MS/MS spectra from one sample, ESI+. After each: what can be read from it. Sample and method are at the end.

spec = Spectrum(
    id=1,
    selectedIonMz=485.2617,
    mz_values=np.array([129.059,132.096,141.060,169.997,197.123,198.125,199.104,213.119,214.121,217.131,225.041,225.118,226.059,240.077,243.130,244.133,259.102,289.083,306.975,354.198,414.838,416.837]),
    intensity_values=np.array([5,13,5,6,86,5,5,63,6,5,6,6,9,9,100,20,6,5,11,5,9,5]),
    label=["","","","","C5H17N4O4+","","C4H15N4O5+","C5H17N4O5+","","C8H17N4O3+","","C6H17N4O5+","C12H8N3O2+","C13H10N3O2+","C6H19N4O6+","","C9H15N4O5+","","","","",""]
)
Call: Composition C22H37N4O8+; not identified further. This scan alone may not settle the call. (p = 0.92). Retention time: 3.3 min.
Candidates for C11H18N2O4 [2M+H]+, with the chance of each: Pyroglutamylleucine, CC(C)CC(NC(=O)C1CCC(=O)N1)C(=O)O (30%); PyroglutamylIsoleucine, CCC(C)C(NC(=O)C1CCC(=O)N1)C(=O)O (6%); CC(C)CC1NC(=O)C(CCC(=O)O)NC1=O (3%); other (61%)

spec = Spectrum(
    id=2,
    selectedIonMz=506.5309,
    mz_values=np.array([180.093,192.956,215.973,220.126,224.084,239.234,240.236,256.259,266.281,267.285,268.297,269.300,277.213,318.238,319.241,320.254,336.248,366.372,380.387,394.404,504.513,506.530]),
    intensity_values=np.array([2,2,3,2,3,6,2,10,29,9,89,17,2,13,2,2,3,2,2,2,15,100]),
    label=["","","","","","","","","C18H36N+","","C18H38N+","","","","","","","","","","","C34H68NO+ (precursor)"]
)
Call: Ion formula probably C34H68NO+. (p = 0.69). Retention time: 9.6 min.
Candidates for C34H67NO [M+H]+, with the chance of each: N-[(Z)-octadec-9-enyl]hexadecanamide, CCCCCCCCC=CCCCCCCCCNC(=O)CCCCCCCCCCCCCCC (33%); other (67%)

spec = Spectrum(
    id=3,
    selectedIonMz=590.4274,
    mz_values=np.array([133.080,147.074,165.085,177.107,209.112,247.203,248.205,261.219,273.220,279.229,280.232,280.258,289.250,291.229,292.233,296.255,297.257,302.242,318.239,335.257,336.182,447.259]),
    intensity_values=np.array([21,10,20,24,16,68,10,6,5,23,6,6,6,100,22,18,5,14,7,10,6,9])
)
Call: Composition C31H60NO9+; not identified further. This scan alone may not settle the call. Retention time: 10.0 min.

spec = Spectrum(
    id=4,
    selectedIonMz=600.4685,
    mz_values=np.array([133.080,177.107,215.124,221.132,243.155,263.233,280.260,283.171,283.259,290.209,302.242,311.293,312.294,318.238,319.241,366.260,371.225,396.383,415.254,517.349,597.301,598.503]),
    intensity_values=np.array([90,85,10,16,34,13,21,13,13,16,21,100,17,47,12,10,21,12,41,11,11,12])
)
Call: Composition C30H66NO10+; not identified further. This scan alone may not settle the call. Retention time: 10.2 min.

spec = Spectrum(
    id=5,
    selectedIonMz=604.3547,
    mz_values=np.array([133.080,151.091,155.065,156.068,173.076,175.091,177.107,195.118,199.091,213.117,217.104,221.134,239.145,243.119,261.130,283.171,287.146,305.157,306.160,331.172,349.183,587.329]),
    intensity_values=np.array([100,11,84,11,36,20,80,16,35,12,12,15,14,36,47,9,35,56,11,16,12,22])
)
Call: Ion formula probably C26H54NO14+. This scan alone may not settle the call. Much of the strong signal is not assigned to this ion. Retention time: 4.7 min.

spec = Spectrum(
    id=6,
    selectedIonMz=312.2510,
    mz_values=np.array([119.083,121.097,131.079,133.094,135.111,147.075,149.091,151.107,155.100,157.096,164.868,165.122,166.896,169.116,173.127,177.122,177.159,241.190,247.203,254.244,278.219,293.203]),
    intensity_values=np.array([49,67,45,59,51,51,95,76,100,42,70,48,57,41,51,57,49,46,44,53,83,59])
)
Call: Ion formula probably C18H34NO3+. This scan alone may not settle the call. Much of the strong signal is not assigned to this ion. Retention time: 7.5 min.

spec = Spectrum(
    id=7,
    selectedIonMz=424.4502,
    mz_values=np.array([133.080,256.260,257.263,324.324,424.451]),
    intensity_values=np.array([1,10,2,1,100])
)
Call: Ion formula probably C28H58NO+. This scan alone may not settle the call. Retention time: 10.9 min.

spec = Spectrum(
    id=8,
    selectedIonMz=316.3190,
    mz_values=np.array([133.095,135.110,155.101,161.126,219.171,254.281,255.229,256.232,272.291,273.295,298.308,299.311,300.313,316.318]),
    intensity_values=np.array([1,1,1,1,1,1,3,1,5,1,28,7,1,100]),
    label=["","","","","","","","","","","C19H40NO+ (H2O lost)","","","C19H42NO2+ (precursor)"]
)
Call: Ion formula probably C19H42NO2+. (p = 0.85). Retention time: 8.0 min.

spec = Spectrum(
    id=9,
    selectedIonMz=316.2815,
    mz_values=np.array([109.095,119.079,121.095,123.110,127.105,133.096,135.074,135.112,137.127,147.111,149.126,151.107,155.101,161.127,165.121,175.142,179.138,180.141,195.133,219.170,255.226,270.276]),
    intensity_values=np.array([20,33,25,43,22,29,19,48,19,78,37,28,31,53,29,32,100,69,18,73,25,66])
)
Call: Ion formula probably C18H38NO3+. This scan alone may not settle the call. Much of the strong signal is not assigned to this ion. Retention time: 7.8 min.

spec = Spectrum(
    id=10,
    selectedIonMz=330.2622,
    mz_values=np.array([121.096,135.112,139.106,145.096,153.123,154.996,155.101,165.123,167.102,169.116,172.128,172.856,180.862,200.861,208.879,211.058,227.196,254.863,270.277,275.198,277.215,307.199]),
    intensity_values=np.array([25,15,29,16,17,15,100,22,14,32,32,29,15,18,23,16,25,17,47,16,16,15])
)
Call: Ion formula probably C18H36NO4+. This scan alone may not settle the call. Much of the strong signal is not assigned to this ion. Retention time: 7.4 min.

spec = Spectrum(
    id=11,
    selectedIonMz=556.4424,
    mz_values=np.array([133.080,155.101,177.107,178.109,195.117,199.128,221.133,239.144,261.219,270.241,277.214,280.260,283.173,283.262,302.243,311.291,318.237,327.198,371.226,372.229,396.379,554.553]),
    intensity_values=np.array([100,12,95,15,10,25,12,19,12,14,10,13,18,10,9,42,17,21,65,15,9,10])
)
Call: Ion formula probably C28H62NO9+. Much of the strong signal is not assigned to this ion. Retention time: 10.2 min.

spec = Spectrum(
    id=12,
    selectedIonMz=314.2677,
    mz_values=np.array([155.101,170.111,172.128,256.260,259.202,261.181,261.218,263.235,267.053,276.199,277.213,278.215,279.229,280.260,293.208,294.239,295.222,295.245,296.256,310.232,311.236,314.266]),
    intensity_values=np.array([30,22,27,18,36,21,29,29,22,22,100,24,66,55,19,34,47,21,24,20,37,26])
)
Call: Ion formula probably C18H36NO3+. Much of the strong signal is not assigned to this ion. Retention time: 7.0 min.

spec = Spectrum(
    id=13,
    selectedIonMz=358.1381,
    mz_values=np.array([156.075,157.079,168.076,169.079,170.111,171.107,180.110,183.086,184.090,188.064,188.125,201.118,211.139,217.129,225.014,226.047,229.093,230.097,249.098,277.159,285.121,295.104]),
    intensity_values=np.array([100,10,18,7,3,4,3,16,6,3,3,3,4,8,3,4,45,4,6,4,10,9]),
    label=["C6H10N3O2+","","C7H10N3O2+","","","","","","","","","","","","","C8H8N3O5+","","","","","C16H17N2O3+ (C2H3NO2 lost)",""]
)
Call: Ion formula probably C18H20N3O5+. (p = 0.59). Retention time: 3.1 min.

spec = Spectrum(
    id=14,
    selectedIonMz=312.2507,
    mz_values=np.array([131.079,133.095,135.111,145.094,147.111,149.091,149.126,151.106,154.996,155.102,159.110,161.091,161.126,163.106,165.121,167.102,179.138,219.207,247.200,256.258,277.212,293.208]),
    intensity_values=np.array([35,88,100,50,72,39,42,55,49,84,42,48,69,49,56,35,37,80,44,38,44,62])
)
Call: Ion formula probably C18H34NO3+. This scan alone may not settle the call. Much of the strong signal is not assigned to this ion. Retention time: 7.6 min.

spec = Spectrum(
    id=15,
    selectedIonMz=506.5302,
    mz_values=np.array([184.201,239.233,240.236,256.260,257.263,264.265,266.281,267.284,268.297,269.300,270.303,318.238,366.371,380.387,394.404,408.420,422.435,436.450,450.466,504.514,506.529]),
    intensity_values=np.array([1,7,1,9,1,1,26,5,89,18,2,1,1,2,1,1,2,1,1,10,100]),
    label=["","","","","","","C18H36N+","","C18H38N+","","","","","","","","","","","","C34H68NO+ (precursor)"]
)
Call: Ion formula probably C34H68NO+. (p = 0.69). Retention time: 10.9 min.
Candidates for C34H67NO [M+H]+, with the chance of each: N-[(Z)-octadec-9-enyl]hexadecanamide, CCCCCCCCC=CCCCCCCCCNC(=O)CCCCCCCCCCCCCCC (34%); other (66%)

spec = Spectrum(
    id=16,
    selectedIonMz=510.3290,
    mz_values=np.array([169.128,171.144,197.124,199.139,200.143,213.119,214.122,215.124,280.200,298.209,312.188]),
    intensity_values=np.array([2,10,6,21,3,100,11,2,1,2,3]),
    label=["","","C5H17N4O4+","","","C5H17N4O5+","","","","",""]
)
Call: Likely CC(C)C(N)C(=O)NC(C(=O)NC(C(=O)N1CCCC1C(=O)N1CCCC1C(=O)O)C(C)C)C(C)C or a close isomer (C25H43N5O6, [M+H]+). Likely class: Polypeptides. (p = 0.76). Retention time: 2.4 min.
Candidates for C25H43N5O6 [M+H]+, with the chance of each: CC(C)C(N)C(=O)NC(C(=O)NC(C(=O)N1CCCC1C(=O)N1CCCC1C(=O)O)C(C)C)C(C)C (76%); other (24%)

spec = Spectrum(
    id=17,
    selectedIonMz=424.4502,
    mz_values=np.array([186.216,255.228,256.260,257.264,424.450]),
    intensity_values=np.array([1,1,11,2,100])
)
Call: Composition C28H58NO+; not identified further. Retention time: 11.0 min.

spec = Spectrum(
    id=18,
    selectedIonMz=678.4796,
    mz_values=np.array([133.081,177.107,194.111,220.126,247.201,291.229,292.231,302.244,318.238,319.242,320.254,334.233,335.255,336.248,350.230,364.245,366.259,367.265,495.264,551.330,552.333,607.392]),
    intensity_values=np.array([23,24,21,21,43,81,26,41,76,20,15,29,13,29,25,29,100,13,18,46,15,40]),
    label=["","","","","","C19H31O2+","","","","","","","C21H35O3+","","","","","","","","",""]
)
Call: Ion formula probably C35H68NO11+. (p = 0.54). Retention time: 10.0 min.

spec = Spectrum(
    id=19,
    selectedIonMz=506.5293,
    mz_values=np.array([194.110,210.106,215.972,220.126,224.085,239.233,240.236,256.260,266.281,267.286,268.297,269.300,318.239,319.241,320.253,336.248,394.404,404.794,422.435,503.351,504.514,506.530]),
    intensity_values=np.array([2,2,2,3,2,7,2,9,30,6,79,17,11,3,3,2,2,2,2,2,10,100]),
    label=["","","","","","","","","","","C18H38N+","","","","","","","","","","","C34H68NO+ (precursor)"]
)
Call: Ion formula probably C34H68NO+. (p = 0.69). Retention time: 9.7 min.
Candidates for C34H67NO [M+H]+, with the chance of each: N-[(Z)-octadec-9-enyl]hexadecanamide, CCCCCCCCC=CCCCCCCCCNC(=O)CCCCCCCCCCCCCCC (33%); other (67%)

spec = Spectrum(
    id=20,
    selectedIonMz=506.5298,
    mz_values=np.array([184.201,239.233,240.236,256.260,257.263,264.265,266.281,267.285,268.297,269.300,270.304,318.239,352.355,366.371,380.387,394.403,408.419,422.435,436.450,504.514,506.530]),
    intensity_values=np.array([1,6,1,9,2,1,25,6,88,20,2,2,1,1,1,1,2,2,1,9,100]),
    label=["","","","","","","C18H36N+","","C18H38N+","","","","","","","","","","","","C34H68NO+ (precursor)"]
)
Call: Ion formula probably C34H68NO+. (p = 0.69). Retention time: 10.8 min.
Candidates for C34H67NO [M+H]+, with the chance of each: N-[(Z)-octadec-9-enyl]hexadecanamide, CCCCCCCCC=CCCCCCCCCNC(=O)CCCCCCCCCCCCCCC (34%); other (66%)

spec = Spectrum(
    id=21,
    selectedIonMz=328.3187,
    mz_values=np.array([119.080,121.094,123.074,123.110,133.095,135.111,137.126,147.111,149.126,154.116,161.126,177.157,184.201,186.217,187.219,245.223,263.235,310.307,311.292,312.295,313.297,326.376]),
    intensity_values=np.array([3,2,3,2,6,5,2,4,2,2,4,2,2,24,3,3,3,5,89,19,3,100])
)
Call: Ion formula probably C20H42NO2+. Much of the strong signal is not assigned to this ion. Retention time: 9.3 min.

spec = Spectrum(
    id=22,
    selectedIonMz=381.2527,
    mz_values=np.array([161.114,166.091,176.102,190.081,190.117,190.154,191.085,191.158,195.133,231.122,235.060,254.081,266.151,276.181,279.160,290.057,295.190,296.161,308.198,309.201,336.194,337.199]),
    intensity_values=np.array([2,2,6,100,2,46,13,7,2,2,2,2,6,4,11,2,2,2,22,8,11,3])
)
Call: Composition C24H33N2O2+; not identified further. Much of the strong signal is not assigned to this ion. Retention time: 6.2 min.

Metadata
Organism: Aspergillus niger
Mass spectrometer: impact II
Study design: Aspergillus niger ATCC 1015 was grown in three different media (YPD, AF6 and EG:JM) to compare its metabolite profiles.
Strain: ATCC 1015
Medium: EG:JM
Title: Aspergillus niger ATCC 1015 in different media
Repository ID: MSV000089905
